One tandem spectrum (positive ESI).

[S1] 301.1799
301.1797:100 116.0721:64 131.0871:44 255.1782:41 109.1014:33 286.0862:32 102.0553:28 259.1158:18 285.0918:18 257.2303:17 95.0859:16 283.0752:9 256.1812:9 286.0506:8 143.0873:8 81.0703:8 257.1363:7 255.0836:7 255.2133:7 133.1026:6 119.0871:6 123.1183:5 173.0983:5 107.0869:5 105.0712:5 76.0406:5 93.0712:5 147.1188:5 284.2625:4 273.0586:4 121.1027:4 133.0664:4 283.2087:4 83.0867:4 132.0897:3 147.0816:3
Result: Ion formula C19H25O3+; adduct and structure open. A better scan would help confirm this. It comes off at 285 s.

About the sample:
Study organism: Homo sapiens
Mass spectrometer: Q Exactive
Preparation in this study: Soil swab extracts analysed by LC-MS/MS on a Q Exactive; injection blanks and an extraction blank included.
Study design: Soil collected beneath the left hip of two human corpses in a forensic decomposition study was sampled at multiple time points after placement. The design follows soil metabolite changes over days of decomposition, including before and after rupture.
Treatment: corpse decomposition
Health: post rupture
Time: 10 days since placement
Setting: pine forest
Material: soil beneath corpse left hip
Dataset: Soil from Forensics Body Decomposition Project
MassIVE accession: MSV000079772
